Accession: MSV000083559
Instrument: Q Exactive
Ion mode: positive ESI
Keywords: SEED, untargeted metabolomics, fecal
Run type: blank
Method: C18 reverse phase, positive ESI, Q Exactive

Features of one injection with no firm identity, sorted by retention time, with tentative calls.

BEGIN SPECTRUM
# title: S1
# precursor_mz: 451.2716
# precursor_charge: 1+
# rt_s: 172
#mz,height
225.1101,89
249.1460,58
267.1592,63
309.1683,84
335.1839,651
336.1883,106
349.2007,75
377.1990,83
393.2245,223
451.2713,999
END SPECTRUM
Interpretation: Not annotated.

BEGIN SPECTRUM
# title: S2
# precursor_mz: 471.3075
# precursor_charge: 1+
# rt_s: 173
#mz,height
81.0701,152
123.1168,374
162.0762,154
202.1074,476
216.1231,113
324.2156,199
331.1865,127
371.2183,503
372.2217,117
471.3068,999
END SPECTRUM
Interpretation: Tentative composition C24H43N2O7+.
Peak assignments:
m/z 471.3068 precursor
m/z 371.2183 C18H31N2O6+
m/z 331.1865 C15H27N2O6+
m/z 324.2156 C18H30NO4+
m/z 216.1231 C10H18NO4+
m/z 202.1074 C9H16NO4+
m/z 162.0762 C6H12NO4+
m/z 123.1168 C9H15+
m/z 81.0701 C6H9+

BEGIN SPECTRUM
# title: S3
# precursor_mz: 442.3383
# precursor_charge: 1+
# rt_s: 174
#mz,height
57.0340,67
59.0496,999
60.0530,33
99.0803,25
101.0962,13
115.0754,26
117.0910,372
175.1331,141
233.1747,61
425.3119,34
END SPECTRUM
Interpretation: Likely PPG (7), CC(O)COC(C)COC(C)COC(C)COC(C)COC(C)COC(C)CO (C21H44O8, [M+NH4]+).
Peak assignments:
m/z 233.1747 C12H25O4+
m/z 175.1331 C9H19O3+
m/z 117.0910 C6H13O2+
m/z 59.0496 C3H7O+
m/z 57.0340 C3H5O+
Structure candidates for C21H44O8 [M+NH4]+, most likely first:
PPG (7), CC(O)COC(C)COC(C)COC(C)COC(C)COC(C)COC(C)CO (0.86)
CC(O)COCC(C)OCC(C)OCC(C)OCC(C)OCC(C)OCC(C)O (0.03)
none of these (0.11)

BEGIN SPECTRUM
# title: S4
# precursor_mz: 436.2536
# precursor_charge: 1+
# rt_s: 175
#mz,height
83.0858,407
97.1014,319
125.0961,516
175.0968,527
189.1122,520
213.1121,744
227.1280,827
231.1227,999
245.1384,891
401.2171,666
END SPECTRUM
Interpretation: Tentative composition C20H38NO9+.
Peak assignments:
m/z 401.2171 C20H33O8+ (loss of H2O + NH3)
m/z 245.1384 C12H21O5+
m/z 231.1227 C11H19O5+
m/z 227.1280 C12H19O4+
m/z 213.1121 C11H17O4+
m/z 189.1122 C9H17O4+
m/z 175.0968 C8H15O4+
m/z 125.0961 C8H13O+
m/z 97.1014 C7H13+
m/z 83.0858 C6H11+

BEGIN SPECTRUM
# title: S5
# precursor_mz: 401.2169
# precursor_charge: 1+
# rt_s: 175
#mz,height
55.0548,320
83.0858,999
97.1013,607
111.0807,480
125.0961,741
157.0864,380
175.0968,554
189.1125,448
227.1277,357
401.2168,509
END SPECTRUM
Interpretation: Tentative composition C20H33O8+.
Peak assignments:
m/z 401.2168 precursor
m/z 227.1277 C12H19O4+
m/z 189.1125 C9H17O4+
m/z 175.0968 C8H15O4+
m/z 157.0864 C8H13O3+
m/z 125.0961 C8H13O+
m/z 111.0807 C7H11O+
m/z 97.1013 C7H13+
m/z 83.0858 C6H11+
m/z 55.0548 C4H7+

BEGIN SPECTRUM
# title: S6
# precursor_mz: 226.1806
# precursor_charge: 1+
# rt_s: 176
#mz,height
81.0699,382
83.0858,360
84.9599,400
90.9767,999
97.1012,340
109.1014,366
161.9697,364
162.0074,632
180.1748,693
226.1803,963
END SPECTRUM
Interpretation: Tentative composition C13H24NO2+. This scan alone may not settle the call.
Peak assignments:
m/z 226.1803 precursor
m/z 180.1748 C12H22N+ (loss of CH2O2)
m/z 109.1014 C8H13+
m/z 97.1012 C7H13+
m/z 83.0858 C6H11+
m/z 81.0699 C6H9+

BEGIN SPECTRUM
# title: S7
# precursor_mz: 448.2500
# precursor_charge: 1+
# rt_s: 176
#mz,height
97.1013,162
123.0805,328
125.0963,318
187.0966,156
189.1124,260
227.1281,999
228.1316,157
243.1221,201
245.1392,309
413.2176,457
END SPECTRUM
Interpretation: Low-mass fragments fit 97.1013 C7H13+.

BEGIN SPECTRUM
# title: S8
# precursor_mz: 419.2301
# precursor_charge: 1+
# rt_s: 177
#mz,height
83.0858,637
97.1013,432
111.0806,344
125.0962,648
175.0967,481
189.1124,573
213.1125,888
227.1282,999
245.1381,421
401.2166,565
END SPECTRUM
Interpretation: Tentative composition C20H35O9+.
Peak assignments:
m/z 401.2166 C20H33O8+ (loss of H2O)
m/z 245.1381 C12H21O5+
m/z 227.1282 C12H19O4+
m/z 213.1125 C11H17O4+
m/z 189.1124 C9H17O4+
m/z 175.0967 C8H15O4+
m/z 125.0962 C8H13O+
m/z 111.0806 C7H11O+
m/z 97.1013 C7H13+
m/z 83.0858 C6H11+

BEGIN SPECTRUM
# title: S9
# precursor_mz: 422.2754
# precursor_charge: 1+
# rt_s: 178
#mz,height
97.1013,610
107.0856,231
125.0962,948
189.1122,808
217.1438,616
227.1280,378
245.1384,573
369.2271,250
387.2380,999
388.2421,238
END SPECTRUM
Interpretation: Tentative composition C20H40NO8+.
Peak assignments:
m/z 387.2380 C20H35O7+ (loss of H2O + NH3)
m/z 369.2271 C20H33O6+ (loss of 2 H2O + NH3)
m/z 245.1384 C12H21O5+
m/z 227.1280 C12H19O4+
m/z 217.1438 C11H21O4+
m/z 189.1122 C9H17O4+
m/z 125.0962 C8H13O+
m/z 107.0856 C8H11+
m/z 97.1013 C7H13+

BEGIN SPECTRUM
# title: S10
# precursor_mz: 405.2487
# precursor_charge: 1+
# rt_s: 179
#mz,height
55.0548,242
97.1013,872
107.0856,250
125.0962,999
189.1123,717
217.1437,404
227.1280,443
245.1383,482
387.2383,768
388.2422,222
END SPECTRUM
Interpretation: Tentative composition C20H37O8+.
Peak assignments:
m/z 387.2383 C20H35O7+ (loss of H2O)
m/z 245.1383 C12H21O5+
m/z 227.1280 C12H19O4+
m/z 217.1437 C11H21O4+
m/z 189.1123 C9H17O4+
m/z 125.0962 C8H13O+
m/z 107.0856 C8H11+
m/z 97.1013 C7H13+
m/z 55.0548 C4H7+

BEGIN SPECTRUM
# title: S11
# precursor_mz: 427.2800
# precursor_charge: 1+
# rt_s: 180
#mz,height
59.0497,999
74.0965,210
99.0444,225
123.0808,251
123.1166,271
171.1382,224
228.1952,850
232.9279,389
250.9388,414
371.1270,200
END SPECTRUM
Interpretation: Low-mass fragments fit 123.1166 C9H15+, 123.0808 C8H11O+, 99.0444 C5H7O2+, 74.0965 C4H12N+, 59.0497 C3H7O+.

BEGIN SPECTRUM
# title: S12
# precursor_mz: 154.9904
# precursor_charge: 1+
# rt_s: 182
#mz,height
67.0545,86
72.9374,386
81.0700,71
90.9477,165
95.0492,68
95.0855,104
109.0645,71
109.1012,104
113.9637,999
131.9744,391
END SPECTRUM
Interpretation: Likely iron adduct ion: FeC4H7N2O+.

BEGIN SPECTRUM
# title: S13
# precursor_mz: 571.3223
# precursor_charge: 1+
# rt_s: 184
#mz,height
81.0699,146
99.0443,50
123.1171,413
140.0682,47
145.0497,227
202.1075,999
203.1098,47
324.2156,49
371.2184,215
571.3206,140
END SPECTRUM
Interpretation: Low-mass fragments fit 123.1171 C9H15+, 81.0699 C6H9+.

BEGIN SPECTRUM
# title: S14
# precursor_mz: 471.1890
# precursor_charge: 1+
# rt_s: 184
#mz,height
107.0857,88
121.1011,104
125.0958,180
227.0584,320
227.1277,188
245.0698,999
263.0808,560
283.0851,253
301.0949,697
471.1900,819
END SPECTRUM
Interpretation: Low-mass fragments fit 121.1011 C9H13+, 107.0857 C8H11+.

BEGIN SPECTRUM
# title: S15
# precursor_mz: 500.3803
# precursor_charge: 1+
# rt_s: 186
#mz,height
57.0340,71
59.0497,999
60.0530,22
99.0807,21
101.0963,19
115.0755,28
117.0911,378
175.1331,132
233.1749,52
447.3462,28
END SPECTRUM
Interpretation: Likely PPG (8), CC(O)COC(C)COC(C)COC(C)COC(C)COC(C)COC(C)COC(C)CO (C24H50O9, [M+NH4]+). Likely class: Organooxygen compounds.
Peak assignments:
m/z 233.1749 C12H25O4+
m/z 175.1331 C9H19O3+
m/z 117.0911 C6H13O2+
m/z 59.0497 C3H7O+
m/z 57.0340 C3H5O+
Structure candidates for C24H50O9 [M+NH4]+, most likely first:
PPG (8), CC(O)COC(C)COC(C)COC(C)COC(C)COC(C)COC(C)COC(C)CO (0.72)
CC(O)COC(C)COC(C)COC(C)COCC(C)OCC(C)OCC(C)OCC(C)O (0.06)
none of these (0.22)

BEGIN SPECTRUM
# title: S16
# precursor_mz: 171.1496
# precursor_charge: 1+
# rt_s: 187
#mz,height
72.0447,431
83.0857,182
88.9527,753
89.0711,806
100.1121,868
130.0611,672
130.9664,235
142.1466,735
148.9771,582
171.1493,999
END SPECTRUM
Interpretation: Ion C9H19N2O+, likely [M+H]+ of C9H18N2O; structure open.
Peak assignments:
m/z 171.1493 precursor
m/z 100.1121 C6H14N+ (loss of C3H5NO)
m/z 89.0711 C3H9N2O+ (loss of C6H10)
m/z 83.0857 C6H11+ (loss of C3H8N2O)
m/z 72.0447 C3H6NO+ (loss of C6H13N)
Structure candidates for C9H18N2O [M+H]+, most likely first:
3-Cyclohexyl-1,1-dimethylurea, CN(C)C(=O)NC1CCCCC1 (0.32)
1-Cyclohexyl-3-ethylurea, CCNC(=O)NC1CCCCC1 (0.04)
none of these (0.64)

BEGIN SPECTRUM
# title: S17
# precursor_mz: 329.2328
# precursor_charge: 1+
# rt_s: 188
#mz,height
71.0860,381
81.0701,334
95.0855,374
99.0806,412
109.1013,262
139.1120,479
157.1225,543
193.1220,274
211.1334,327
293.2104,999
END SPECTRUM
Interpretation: Ion C18H33O5+, likely [M+H]+ of C18H32O5; structure open.
Peak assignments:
m/z 293.2104 C18H29O3+ (loss of 2 H2O)
m/z 211.1334 C12H19O3+
m/z 157.1225 C9H17O2+
m/z 139.1120 C9H15O+
m/z 109.1013 C8H13+
m/z 99.0806 C6H11O+
m/z 95.0855 C7H11+
m/z 81.0701 C6H9+
m/z 71.0860 C5H11+

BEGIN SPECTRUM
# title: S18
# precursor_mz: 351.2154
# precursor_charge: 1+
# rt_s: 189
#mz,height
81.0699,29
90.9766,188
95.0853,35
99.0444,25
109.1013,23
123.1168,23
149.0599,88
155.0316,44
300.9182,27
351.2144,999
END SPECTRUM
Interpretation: The ion is C20H31O5+. This scan alone may not settle the call.

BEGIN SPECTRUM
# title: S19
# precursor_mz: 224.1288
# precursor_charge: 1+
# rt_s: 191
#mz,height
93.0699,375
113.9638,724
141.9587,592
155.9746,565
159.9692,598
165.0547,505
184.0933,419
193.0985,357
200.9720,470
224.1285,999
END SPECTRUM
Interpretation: Tentative composition C12H18NO3+. This scan alone may not settle the call. Much of the strong signal is not assigned to this ion.

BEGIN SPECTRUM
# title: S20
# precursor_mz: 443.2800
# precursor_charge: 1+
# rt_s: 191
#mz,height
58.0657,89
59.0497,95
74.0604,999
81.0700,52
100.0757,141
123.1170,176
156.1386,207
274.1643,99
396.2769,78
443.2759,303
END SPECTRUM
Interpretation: Tentative composition C27H39O5+. This scan alone may not settle the call. Much of the strong signal is not assigned to this ion.

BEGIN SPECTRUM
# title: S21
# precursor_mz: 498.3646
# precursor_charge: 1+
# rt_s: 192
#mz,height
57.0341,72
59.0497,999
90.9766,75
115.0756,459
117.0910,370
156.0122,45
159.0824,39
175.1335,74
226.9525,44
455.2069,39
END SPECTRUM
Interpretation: Ion C24H52NO9+, likely [M+NH4]+ of C24H48O9; structure open.
Peak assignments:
m/z 175.1335 C9H19O3+
m/z 117.0910 C6H13O2+
m/z 115.0756 C6H11O2+
m/z 59.0497 C3H7O+
m/z 57.0341 C3H5O+

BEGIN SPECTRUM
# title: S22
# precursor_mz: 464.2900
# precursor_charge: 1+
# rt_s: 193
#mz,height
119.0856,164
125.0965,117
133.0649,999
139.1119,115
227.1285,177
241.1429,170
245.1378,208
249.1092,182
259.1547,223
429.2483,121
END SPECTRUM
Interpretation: Low-mass fragments fit 125.0965 C8H13O+, 119.0856 C9H11+.

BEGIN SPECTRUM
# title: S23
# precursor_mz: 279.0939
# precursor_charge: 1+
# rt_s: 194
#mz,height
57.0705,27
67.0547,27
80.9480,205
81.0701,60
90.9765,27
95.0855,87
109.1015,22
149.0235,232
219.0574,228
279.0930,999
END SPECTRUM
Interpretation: The ion is C18H16OP+.

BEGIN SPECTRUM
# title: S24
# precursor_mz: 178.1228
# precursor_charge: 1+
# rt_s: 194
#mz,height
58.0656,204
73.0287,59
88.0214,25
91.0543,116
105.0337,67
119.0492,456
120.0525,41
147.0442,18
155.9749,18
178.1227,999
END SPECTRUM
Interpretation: Ion C11H16NO+, likely [M]+ of C11H16NO; structure open.
Peak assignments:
m/z 178.1227 precursor
m/z 119.0492 C8H7O+ (loss of C3H9N)
m/z 105.0337 C7H5O+ (loss of C4H11N)
m/z 91.0543 C7H7+ (loss of C4H9NO)
m/z 58.0656 C3H8N+
Structure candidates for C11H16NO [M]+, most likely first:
trimethyl(phenacyl)azanium, C[N+](C)(C)CC(=O)c1ccccc1 (0.52)
none of these (0.48)

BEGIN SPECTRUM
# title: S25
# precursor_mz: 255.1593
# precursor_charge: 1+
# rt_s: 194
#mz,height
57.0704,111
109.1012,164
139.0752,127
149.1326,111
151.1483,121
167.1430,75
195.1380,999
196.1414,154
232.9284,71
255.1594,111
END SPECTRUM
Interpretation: Ion C14H23O4+, likely [M+H]+ of C14H22O4; structure open.
Peak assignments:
m/z 255.1594 precursor
m/z 195.1380 C12H19O2+ (loss of C2H4O2)
m/z 167.1430 C11H19O+ (loss of C3H4O3)
m/z 151.1483 C11H19+
m/z 149.1326 C11H17+
m/z 139.0752 C8H11O2+
m/z 109.1012 C8H13+
m/z 57.0704 C4H9+

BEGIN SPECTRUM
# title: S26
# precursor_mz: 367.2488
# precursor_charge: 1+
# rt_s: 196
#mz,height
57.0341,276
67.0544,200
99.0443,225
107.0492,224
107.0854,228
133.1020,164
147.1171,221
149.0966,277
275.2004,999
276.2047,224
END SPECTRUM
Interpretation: Tentatively the lipid MG 18:4;O (C21H34O5, [M+H]+).
Peak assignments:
m/z 275.2004 C18H27O2+ (loss of C3H8O3)
m/z 149.0966 C10H13O+
m/z 147.1171 C11H15+
m/z 133.1020 C10H13+
m/z 107.0854 C8H11+
m/z 107.0492 C7H7O+
m/z 99.0443 C5H7O2+
m/z 67.0544 C5H7+
m/z 57.0341 C3H5O+

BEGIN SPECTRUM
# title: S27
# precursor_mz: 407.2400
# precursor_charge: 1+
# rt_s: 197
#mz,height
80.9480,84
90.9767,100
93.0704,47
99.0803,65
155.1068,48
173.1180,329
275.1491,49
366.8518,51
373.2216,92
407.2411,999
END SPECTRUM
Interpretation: Tentative composition C21H36NaO6+. Another ion of the same compound would help confirm this.
Peak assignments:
m/z 407.2411 precursor
m/z 275.1491 C13H23O6+
m/z 173.1180 C9H17O3+
m/z 155.1068 C9H15O2+
m/z 99.0803 C6H11O+
m/z 93.0704 C7H9+

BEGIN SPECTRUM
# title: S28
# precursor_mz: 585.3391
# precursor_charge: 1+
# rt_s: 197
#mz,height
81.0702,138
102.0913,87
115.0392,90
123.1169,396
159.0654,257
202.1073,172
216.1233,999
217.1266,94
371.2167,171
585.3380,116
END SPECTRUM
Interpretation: Tentative composition C29H49N2O10+.
Peak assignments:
m/z 585.3380 precursor
m/z 371.2167 C18H31N2O6+
m/z 216.1233 C10H18NO4+
m/z 202.1073 C9H16NO4+
m/z 159.0654 C7H11O4+
m/z 123.1169 C9H15+
m/z 115.0392 C5H7O3+
m/z 102.0913 C5H12NO+
m/z 81.0702 C6H9+

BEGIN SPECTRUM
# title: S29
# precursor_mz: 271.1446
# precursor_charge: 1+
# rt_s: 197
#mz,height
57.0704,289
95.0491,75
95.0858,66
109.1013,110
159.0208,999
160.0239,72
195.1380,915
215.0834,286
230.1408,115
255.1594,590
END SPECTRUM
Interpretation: Tentative composition C14H24O3P+.
Peak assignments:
m/z 215.0834 C10H16O3P+ (loss of C4H8)
m/z 159.0208 C6H8O3P+
m/z 109.1013 C8H13+
m/z 95.0858 C7H11+
m/z 57.0704 C4H9+
Structure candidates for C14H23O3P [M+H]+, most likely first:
bis(2-methylpropyl) phenyl phosphite, CC(C)COP(OCC(C)C)Oc1ccccc1 (0.05)
dibutyl phenyl phosphite, CCCCOP(OCCCC)Oc1ccccc1 (0.05)
none of these (0.90)

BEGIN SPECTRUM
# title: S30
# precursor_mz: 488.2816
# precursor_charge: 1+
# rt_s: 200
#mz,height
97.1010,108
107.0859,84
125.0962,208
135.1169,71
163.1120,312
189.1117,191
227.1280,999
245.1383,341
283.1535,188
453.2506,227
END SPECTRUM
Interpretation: Tentative composition C26H43NNaO4S+. Another ion of the same compound would help confirm this.
Peak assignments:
m/z 283.1535 C16H22NNaO2+•
m/z 245.1383 C13H20NNaO2+•
m/z 227.1280 C12H19O4+
m/z 189.1117 C9H17O4+
m/z 163.1120 C11H15O+
m/z 135.1169 C10H15+
m/z 125.0962 C8H13O+
m/z 107.0859 C8H11+
m/z 97.1010 C7H13+
